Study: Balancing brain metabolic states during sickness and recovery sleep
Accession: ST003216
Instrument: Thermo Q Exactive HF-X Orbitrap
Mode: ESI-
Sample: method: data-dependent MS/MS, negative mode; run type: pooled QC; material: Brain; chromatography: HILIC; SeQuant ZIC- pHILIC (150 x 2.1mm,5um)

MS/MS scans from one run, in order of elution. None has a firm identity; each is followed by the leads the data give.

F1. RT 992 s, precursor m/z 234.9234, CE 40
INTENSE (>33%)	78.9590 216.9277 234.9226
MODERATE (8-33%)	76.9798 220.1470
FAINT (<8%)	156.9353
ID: Likely inorganic or metal-containing ion. Estimated probability 0.80. The spectrum may be mixed.

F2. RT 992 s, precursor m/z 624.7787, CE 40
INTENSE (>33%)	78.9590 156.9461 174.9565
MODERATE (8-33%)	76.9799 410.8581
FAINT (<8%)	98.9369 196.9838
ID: Likely inorganic or metal-containing ion. Estimated probability 0.80.

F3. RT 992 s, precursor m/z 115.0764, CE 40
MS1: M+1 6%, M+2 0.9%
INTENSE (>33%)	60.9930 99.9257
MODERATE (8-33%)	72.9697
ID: Ion formula probably C6H11O2-. Some main peaks are unassigned, so the spectrum may be mixed.

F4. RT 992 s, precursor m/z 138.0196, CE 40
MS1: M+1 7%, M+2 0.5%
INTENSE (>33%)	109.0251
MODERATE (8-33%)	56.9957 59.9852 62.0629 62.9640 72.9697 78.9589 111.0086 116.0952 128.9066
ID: Likely formula C6H5NO3 ([M-H]-, ion C6H4NO3-). Some main peaks are unassigned, so the spectrum may be mixed.

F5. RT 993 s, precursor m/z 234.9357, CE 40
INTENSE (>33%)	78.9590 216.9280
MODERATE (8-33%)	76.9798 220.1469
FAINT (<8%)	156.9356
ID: Likely inorganic or metal-containing ion. Estimated probability 0.80. The spectrum may be mixed.

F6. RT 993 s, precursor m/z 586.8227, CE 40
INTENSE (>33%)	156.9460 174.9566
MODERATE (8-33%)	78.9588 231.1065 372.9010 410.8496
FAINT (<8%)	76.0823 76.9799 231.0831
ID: Likely inorganic or metal-containing ion. Estimated probability 0.80.

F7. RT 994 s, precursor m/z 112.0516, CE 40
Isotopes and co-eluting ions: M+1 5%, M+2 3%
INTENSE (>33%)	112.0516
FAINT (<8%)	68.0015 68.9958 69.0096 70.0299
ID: The ion is C4H6N3O-. Estimated probability 0.99.
Peaks:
- 112.0516 = C4H6N3O- (precursor)
- 70.0299 = C3H4NO- (loss of CH2N2)
- 69.0096 = C2HN2O- (loss of C2H5N)
- 68.0015 = C2N2O-•

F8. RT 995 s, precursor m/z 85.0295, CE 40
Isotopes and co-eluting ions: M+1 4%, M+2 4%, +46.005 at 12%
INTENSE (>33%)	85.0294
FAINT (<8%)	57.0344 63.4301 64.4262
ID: The ion is C4H5O2-. May be an in-source fragment.

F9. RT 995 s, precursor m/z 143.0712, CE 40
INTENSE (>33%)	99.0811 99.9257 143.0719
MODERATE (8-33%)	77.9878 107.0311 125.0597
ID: The ion is C7H11O3-. A better scan would help confirm this. The spectrum may be mixed.

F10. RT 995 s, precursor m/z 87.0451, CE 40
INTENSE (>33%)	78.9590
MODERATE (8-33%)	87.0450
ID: Ion formula probably C4H7O2-. Some main peaks are unassigned, so the spectrum may be mixed. The spectrum may be mixed.

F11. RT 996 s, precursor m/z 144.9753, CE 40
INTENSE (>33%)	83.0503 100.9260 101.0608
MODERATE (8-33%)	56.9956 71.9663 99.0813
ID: No annotation.

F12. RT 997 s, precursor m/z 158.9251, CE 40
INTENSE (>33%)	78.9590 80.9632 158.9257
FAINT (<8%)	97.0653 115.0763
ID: Likely inorganic or metal-containing ion. Estimated probability 0.80. The spectrum may be mixed.

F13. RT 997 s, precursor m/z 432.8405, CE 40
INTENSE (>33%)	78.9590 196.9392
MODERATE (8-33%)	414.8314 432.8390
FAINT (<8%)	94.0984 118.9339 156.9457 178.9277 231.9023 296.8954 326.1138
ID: Likely inorganic or metal-containing ion. Estimated probability 0.80.

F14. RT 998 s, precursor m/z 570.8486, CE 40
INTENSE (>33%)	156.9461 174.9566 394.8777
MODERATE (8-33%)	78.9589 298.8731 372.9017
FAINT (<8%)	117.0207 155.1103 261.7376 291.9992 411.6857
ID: Likely inorganic or metal-containing ion. Estimated probability 0.80.

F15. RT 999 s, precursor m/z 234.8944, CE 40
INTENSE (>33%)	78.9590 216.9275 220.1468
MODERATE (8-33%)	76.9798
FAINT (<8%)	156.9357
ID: Likely inorganic or metal-containing ion. Estimated probability 0.80. The spectrum may be mixed.

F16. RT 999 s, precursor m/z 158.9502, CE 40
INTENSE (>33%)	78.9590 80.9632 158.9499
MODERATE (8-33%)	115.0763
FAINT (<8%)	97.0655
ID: Likely inorganic or metal-containing ion. Estimated probability 0.80. The spectrum may be mixed.
